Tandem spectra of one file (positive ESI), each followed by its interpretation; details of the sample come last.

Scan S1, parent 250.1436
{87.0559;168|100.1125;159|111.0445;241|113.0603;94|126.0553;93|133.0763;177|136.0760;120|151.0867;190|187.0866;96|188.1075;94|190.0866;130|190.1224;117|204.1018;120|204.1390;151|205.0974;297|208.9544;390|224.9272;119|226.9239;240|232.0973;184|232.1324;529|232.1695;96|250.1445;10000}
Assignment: Ion formula probably C14H20NO3+. RT 1.2 min.

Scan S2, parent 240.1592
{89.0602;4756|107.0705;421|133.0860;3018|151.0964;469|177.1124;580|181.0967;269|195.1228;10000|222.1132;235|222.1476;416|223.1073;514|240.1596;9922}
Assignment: Ion formula probably C13H22NO3+. This scan alone may not settle the call. RT 1.3 min.

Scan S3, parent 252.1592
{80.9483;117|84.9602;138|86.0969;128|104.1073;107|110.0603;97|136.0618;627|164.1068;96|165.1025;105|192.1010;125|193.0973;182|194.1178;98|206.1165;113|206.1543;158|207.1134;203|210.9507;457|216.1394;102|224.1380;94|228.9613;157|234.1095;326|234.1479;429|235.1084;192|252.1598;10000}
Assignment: Ion formula probably C14H22NO3+. This scan alone may not settle the call. RT 1.3 min.

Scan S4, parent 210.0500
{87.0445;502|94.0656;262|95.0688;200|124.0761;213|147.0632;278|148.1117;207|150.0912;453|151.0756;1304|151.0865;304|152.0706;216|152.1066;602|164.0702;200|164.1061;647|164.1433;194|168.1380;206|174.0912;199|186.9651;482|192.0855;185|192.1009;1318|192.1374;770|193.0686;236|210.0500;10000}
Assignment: Low-mass fragments fit 87.0445 C4H7O2+. RT 1.3 min.

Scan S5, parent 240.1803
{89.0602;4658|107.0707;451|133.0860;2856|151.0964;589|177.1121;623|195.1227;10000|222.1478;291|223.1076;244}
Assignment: Likely 3,6,9,12-Tetraoxatetradecan-1-ol, CCOCCOCCOCCOCCO (C10H22O5, [M+NH4]+). Class: Organooxygen compounds. RT 1.4 min.
Peak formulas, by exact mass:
- 89.0602 C4H9O2+
- 107.0707 C4H11O3+
- 151.0964 C6H15O4+ loss of C4H11NO
- 177.1121 C8H17O4+ loss of C2H9NO
- 195.1227 C8H19O5+ loss of C2H7N
Possible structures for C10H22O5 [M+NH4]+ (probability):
- 3,6,9,12-Tetraoxatetradecan-1-ol, CCOCCOCCOCCOCCO, p=0.73
- none of these, p=0.27

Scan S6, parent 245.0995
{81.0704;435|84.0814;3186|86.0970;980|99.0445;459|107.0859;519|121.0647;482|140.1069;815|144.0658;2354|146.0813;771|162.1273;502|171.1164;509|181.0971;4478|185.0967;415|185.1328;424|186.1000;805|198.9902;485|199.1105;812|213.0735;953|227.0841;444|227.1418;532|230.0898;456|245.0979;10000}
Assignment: Neutral losses: CH4O to 213.0735. Low-mass fragments fit 140.1069 C8H14NO+, 121.0647 C8H9O+, 107.0859 C8H11+, 86.0970 C5H12N+, 84.0814 C5H10N+, 81.0704 C6H9+. Possible markers: 86.0970 (leucine or isoleucine immonium), 84.0814 (lysine or pipecolate immonium). RT 1.5 min.

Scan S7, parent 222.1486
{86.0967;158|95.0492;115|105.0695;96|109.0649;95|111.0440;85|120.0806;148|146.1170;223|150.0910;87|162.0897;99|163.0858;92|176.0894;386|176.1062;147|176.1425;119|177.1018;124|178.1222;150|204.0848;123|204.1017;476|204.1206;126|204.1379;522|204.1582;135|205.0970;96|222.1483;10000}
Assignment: Composition C13H20NO2+; not identified further. RT 1.5 min.

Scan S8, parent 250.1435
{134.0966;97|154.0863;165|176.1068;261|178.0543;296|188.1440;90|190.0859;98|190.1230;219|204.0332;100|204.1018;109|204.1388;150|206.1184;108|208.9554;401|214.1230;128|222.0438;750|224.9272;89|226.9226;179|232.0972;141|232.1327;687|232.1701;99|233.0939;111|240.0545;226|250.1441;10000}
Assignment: Ion formula probably C14H20NO3+. RT 1.6 min.

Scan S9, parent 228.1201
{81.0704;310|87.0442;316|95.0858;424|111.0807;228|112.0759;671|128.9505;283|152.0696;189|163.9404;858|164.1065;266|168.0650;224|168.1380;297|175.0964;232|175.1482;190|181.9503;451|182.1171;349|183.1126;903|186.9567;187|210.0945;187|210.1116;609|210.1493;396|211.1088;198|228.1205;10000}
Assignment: Reads as inorganic or metal-containing ion. This scan alone may not settle the call. RT 1.6 min.

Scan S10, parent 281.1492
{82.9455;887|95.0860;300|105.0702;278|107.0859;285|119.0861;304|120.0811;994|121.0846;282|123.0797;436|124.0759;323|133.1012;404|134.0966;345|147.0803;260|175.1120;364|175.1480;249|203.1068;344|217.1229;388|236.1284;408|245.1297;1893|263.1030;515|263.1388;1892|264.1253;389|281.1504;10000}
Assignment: Composition C14H21N2O4+; not identified further. This scan alone may not settle the call. RT 1.6 min.
Peak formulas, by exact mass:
- 95.0860 C7H11+
- 105.0702 C8H9+
- 107.0859 C8H11+
- 119.0861 C9H11+
- 120.0811 C8H10N+
- 124.0759 C7H10NO+
- 133.1012 C10H13+
- 134.0966 C9H12N+
- 147.0803 C10H11O+
- 175.1120 C12H15O+
- 175.1480 C13H19+
- 203.1068 C13H15O2+ loss of CH6N2O2
- 236.1284 C13H18NO3+ loss of CH3NO
- 245.1297 C14H17N2O2+ loss of 2 H2O
- 263.1388 C14H19N2O3+ loss of H2O
- 281.1504 C14H21N2O4+ precursor

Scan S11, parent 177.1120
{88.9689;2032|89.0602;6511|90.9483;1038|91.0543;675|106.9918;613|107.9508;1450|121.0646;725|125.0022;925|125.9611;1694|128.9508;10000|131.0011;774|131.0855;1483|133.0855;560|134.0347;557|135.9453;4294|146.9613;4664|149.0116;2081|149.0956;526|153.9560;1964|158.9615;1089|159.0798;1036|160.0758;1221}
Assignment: Composition C8H17O4+; not identified further. Much of the strong signal is not assigned to this ion. RT 1.6 min.

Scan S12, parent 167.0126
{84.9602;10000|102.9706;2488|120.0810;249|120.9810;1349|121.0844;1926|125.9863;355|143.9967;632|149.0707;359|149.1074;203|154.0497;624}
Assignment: Reads as inorganic or metal-containing ion. RT 1.7 min.

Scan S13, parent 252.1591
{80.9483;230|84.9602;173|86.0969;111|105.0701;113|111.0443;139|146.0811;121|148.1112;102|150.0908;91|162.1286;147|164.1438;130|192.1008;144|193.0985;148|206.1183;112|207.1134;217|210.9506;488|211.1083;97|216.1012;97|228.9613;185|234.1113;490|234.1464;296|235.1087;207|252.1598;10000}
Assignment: Ion formula probably C14H22NO3+. RT 1.8 min.

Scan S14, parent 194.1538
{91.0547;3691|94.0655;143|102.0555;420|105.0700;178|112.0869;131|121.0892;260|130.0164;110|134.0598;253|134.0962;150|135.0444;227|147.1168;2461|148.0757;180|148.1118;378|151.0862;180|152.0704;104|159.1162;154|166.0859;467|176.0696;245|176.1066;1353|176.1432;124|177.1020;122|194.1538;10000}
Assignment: Likely formula C12H19NO ([M+H]+, ion C12H20NO+). RT 1.9 min.
Peak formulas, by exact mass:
- 91.0547 C7H7+
- 105.0700 C8H9+ loss of C4H11NO
- 134.0962 C9H12N+ loss of C3H8O
- 147.1168 C11H15+ loss of CH5NO
- 148.1118 C10H14N+ loss of C2H6O
- 159.1162 C12H15+ loss of H2O + NH3
- 194.1538 C12H20NO+ precursor

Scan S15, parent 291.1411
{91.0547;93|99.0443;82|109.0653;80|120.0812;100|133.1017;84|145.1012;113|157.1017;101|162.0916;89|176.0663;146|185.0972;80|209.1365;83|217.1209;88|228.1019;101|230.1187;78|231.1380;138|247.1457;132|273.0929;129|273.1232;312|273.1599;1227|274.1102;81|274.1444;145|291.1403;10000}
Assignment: Low-mass fragments fit 157.1017 C12H13+, 145.1012 C11H13+, 133.1017 C10H13+, 109.0653 C7H9O+, 99.0443 C5H7O2+, 91.0547 C7H7+. RT 1.9 min.

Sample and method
Source given for the study: environmental samples
Acquired on: Q Exactive
Preparation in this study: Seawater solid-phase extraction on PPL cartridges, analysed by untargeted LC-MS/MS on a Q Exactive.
Extract: PPL solid-phase extraction
Material: coastal sea water DOM
Study: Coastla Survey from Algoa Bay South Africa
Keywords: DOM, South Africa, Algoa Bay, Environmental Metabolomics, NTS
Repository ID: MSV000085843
